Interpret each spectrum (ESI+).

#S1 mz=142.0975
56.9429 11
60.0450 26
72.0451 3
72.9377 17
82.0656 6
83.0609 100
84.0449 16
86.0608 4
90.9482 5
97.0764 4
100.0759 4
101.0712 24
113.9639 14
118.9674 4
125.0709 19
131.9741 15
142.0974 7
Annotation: Ion C6H12N3O+, likely [M+H]+ of C6H11N3O; structure open. Energy setting: 30.
Peak formulas, by exact mass: 142.0974 = C6H12N3O+ precursor | 125.0709 = C6H9N2O+ | 101.0712 = C4H9N2O+ | 100.0759 = C5H10NO+ | 97.0764 = C5H9N2+ | 84.0449 = C4H6NO+ | 83.0609 = C4H7N2+ | 82.0656 = C5H8N+ | 60.0450 = C2H6NO+
Ranked candidates for C6H11N3O [M+H]+: 3-(2-cyanoethylamino)propanamide, N#CCCNCCC(N)=O, p=0.48 | not listed, p=0.52

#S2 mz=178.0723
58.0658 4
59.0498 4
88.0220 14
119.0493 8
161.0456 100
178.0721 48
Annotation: Candidate ion formulas, none certain: C7H16NS2+, score 0.50. Precursor loses NH3 to 161.0456. Energy setting: 30.

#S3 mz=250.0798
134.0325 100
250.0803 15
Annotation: Tentatively Deoxycytidine, N=c1ccn(C2CC(O)C(CO)O2)c(O)n1 (C9H13N3O4, [M+Na]+). Energy setting: 30.
Peak formulas, by exact mass: 250.0803 = C9H13N3NaO4+ precursor | 134.0325 = C4H5N3NaO+
Ranked candidates for C9H13N3O4 [M+Na]+: Deoxycytidine, N=c1ccn(C2CC(O)C(CO)O2)c(O)n1, p=0.52 | CC1OC(n2ccc(N)nc2=O)C(O)C1O, p=0.05 | not listed, p=0.43
